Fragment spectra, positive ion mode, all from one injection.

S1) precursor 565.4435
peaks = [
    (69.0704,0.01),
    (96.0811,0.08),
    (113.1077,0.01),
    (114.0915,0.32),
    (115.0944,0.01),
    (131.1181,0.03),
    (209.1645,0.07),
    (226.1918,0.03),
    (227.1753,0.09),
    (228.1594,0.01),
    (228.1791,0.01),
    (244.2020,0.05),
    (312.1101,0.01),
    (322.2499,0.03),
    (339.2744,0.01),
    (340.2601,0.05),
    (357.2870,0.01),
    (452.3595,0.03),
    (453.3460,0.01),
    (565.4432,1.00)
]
By mass alone: 131.1181 C6H15N2O+, 114.0915 C6H12NO+, 96.0811 C6H10N+. Observed at 1.9 min.

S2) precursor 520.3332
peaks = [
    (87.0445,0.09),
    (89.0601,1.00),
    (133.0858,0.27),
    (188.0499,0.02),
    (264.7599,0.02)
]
By mass alone: 89.0601 C4H9O2+, 87.0445 C4H7O2+. Often a marker: 89.0601 (polyethylene glycol unit); isomers are possible. Observed at 1.9 min.

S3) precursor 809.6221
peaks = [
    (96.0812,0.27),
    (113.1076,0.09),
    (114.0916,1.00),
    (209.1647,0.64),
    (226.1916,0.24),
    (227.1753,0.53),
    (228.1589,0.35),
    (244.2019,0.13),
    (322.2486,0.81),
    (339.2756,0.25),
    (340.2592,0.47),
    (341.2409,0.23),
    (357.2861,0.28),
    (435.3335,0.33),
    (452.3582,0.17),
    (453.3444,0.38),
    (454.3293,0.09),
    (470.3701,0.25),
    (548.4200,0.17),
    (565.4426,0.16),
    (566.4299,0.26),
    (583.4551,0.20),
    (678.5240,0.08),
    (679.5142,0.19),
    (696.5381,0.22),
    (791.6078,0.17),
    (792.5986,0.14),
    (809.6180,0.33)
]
By mass alone: 114.0916 C6H12NO+, 113.1076 C6H13N2+, 96.0812 C6H10N+. Observed at 1.9 min.

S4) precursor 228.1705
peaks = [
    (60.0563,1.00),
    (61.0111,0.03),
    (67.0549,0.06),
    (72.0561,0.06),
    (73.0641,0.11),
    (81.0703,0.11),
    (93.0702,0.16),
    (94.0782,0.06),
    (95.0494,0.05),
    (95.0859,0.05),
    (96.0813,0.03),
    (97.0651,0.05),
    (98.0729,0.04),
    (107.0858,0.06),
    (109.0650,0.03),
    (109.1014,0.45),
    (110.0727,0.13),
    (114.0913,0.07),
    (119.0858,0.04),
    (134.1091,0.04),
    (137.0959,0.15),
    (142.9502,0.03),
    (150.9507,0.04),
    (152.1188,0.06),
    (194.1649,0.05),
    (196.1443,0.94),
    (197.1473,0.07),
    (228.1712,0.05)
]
By mass alone: 152.1188 C8H14N3+, 137.0959 C9H13O+, 114.0913 C6H12NO+, 109.1014 C8H13+, 107.0858 C8H11+, 97.0651 C6H9O+, 95.0859 C7H11+, 93.0702 C7H9+, 81.0703 C6H9+, 72.0561 C2H6N3+. Observed at 1.9 min.

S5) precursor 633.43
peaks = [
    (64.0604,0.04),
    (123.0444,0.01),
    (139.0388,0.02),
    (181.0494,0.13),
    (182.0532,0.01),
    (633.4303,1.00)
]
By mass alone: 139.0388 C7H7O3+, 123.0444 C7H7O2+. Observed at 2.0 min.

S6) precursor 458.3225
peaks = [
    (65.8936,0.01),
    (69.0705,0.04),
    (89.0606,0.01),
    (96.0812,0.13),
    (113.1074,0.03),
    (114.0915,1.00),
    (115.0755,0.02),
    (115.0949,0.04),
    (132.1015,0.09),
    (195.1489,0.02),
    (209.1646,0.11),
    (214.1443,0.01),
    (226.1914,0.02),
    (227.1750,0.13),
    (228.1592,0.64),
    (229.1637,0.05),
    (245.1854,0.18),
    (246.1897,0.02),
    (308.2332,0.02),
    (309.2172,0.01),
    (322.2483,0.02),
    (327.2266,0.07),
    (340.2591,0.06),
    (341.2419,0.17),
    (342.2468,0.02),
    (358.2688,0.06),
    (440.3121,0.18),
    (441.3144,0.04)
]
By mass alone: 114.0915 C6H12NO+, 96.0812 C6H10N+. Observed at 2.0 min.

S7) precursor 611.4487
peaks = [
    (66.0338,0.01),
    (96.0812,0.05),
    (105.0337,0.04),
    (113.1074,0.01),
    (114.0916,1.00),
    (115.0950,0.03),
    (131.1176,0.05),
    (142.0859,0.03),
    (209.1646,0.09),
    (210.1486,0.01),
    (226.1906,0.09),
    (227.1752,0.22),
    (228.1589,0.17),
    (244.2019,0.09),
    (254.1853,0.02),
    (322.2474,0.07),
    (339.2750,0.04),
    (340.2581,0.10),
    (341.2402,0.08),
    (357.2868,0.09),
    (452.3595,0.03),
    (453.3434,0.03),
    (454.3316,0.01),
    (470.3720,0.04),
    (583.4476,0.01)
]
By mass alone: 114.0916 C6H12NO+, 96.0812 C6H10N+. Observed at 2.0 min.

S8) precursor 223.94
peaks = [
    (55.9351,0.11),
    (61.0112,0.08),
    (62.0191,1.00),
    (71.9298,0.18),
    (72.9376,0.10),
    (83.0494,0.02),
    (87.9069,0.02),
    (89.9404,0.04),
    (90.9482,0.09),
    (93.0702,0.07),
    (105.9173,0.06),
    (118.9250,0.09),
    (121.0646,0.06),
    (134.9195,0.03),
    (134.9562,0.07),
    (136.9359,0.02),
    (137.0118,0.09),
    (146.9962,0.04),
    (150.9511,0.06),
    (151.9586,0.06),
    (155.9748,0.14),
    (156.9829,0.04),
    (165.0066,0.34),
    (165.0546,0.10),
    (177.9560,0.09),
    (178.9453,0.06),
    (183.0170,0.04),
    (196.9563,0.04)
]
No confident match or formula. Observed at 2.0 min.

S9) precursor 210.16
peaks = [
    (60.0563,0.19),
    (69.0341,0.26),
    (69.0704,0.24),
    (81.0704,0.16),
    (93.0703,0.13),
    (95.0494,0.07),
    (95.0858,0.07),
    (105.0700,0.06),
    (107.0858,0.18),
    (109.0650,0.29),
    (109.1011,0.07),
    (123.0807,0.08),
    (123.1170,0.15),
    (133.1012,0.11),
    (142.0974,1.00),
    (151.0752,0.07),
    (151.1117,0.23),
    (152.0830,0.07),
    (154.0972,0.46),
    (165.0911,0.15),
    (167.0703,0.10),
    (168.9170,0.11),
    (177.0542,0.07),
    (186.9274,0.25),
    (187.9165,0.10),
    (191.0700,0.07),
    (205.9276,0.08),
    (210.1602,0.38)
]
By mass alone: 154.0972 C7H12N3O+, 151.1117 C10H15O+, 142.0974 C6H12N3O+, 123.0807 C8H11O+, 109.1011 C8H13+, 109.0650 C7H9O+, 107.0858 C8H11+, 105.0700 C8H9+, 95.0858 C7H11+, 95.0494 C6H7O+, 93.0703 C7H9+, 81.0704 C6H9+, 69.0704 C5H9+, 69.0341 C4H5O+. Observed at 2.0 min.

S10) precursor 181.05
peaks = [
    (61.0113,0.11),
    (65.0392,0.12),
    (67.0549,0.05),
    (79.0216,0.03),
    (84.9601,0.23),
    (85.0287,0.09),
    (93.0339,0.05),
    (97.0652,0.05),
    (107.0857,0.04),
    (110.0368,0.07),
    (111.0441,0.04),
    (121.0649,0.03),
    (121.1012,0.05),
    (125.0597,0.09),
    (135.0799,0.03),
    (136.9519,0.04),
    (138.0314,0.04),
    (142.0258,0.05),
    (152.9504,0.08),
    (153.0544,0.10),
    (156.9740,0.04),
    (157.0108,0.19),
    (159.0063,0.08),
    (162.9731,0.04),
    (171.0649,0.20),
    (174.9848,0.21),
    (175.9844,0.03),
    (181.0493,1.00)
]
By mass alone: 153.0544 C8H9O3+, 125.0597 C7H9O2+, 121.0649 C8H9O+, 111.0441 C6H7O2+, 93.0339 C6H5O+, 85.0287 C4H5O2+, 67.0549 C5H7+, 65.0392 C5H5+. Observed at 2.0 min.

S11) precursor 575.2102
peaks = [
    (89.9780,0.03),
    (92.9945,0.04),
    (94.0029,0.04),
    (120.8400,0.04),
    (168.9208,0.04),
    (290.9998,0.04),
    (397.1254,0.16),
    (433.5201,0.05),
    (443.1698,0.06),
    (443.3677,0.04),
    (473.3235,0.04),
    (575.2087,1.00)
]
Unassigned. Observed at 2.0 min.

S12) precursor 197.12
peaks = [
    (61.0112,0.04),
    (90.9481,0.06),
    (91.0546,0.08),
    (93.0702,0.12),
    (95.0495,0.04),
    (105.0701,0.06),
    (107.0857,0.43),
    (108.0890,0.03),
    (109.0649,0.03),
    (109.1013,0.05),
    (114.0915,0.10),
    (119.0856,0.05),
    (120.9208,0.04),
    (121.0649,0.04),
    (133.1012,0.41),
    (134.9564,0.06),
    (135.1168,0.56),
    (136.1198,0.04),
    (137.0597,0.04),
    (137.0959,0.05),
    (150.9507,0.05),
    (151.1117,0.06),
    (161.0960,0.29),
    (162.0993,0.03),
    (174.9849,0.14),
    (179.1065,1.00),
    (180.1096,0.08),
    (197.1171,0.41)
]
Unknown. Observed at 2.1 min.

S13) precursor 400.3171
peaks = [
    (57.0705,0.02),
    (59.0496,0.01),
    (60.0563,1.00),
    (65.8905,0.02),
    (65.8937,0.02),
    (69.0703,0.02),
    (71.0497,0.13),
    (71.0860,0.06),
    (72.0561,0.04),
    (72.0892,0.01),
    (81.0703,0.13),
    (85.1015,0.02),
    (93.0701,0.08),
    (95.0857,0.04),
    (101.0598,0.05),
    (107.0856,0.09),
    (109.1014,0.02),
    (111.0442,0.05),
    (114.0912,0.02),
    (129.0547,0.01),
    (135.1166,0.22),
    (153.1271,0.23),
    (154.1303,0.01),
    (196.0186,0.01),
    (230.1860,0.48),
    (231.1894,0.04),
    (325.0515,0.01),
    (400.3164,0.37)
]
By mass alone: 107.0856 C8H11+, 93.0701 C7H9+, 81.0703 C6H9+, 71.0860 C5H11+, 71.0497 C4H7O+. Observed at 2.1 min.

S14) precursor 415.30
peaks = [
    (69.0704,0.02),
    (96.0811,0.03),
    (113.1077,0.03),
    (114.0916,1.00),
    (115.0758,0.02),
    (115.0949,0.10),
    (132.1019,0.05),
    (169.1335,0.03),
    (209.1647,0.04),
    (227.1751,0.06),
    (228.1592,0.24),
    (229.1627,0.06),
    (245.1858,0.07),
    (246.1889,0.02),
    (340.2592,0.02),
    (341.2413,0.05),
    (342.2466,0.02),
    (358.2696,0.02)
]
Tentative composition C21H40N3O5+. The selected precursor is its M+1 isotope peak. Confidence 0.51. Observed at 2.1 min.

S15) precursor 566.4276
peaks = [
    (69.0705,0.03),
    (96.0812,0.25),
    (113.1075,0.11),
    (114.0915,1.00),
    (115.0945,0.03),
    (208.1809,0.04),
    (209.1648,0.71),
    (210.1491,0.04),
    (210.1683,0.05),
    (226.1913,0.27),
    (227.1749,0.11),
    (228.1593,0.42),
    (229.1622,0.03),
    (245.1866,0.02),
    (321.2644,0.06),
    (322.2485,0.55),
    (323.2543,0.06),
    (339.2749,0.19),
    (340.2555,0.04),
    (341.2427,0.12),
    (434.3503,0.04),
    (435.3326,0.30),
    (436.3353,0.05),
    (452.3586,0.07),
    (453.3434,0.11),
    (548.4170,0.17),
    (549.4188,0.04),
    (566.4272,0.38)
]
By mass alone: 114.0915 C6H12NO+, 113.1075 C6H13N2+, 96.0812 C6H10N+. Observed at 2.1 min.

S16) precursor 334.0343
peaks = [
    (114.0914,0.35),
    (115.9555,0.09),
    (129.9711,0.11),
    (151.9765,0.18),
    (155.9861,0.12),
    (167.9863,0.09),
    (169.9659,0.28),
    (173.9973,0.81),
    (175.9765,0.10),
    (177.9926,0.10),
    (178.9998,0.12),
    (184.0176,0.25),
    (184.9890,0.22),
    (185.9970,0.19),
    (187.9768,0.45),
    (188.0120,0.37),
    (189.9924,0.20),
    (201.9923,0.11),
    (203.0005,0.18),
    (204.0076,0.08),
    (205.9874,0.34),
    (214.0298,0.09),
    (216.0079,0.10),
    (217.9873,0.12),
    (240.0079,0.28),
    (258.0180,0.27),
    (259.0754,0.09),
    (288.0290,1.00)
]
Probably not a sample metabolite as such: iron adduct ion, FeC11H18O8+. Confidence 0.79. Observed at 2.1 min.

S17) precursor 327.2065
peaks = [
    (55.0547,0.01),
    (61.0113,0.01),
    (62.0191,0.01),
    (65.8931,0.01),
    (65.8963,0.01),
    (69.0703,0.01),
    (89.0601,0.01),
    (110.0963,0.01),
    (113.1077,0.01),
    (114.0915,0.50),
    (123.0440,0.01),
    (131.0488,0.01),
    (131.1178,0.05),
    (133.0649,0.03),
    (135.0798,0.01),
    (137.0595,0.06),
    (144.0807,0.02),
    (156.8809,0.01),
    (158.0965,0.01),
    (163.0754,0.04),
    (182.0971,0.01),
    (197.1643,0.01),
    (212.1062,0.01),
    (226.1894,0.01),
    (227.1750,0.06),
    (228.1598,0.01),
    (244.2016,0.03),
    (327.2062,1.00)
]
By mass alone: 131.1178 C6H15N2O+, 114.0915 C6H12NO+. Observed at 2.2 min.

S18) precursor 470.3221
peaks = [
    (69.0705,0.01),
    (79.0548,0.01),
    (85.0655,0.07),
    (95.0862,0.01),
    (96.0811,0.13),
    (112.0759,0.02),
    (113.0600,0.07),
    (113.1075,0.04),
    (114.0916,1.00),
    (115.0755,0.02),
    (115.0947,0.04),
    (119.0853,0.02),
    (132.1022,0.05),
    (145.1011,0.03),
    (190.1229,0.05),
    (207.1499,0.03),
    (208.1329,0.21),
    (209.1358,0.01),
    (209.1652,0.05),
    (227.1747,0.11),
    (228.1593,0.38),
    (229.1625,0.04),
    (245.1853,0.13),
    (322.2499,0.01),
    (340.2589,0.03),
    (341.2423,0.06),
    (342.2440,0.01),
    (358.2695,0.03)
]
By mass alone: 132.1022 C6H14NO2+, 114.0916 C6H12NO+, 113.0600 C6H9O2+, 96.0811 C6H10N+. Observed at 2.2 min.

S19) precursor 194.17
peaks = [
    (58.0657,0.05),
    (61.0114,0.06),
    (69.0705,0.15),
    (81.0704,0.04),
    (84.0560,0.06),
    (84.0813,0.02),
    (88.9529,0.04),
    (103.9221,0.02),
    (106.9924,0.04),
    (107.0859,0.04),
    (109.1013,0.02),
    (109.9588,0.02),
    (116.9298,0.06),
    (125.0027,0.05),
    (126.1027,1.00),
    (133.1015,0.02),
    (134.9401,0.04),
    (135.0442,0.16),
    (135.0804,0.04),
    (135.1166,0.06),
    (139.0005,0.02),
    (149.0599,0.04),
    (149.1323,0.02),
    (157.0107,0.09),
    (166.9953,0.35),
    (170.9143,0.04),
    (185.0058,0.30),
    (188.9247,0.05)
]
No annotation. Observed at 2.2 min.

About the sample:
Organism or sample type: Euphorbiaceae
Mass spectrometer: Q-Exactive Plus
Preparation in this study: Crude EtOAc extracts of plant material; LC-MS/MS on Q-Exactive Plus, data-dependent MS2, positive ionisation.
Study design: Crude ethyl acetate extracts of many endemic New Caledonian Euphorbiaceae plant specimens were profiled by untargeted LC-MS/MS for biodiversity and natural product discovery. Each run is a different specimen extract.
Material: plant crude extract
Setting: New Caledonia
Method: Q-Exactive Plus, ddMS2, positive mode
Extract: ethyl acetate
Data set: New Caledonian Euphorbiaceae part2
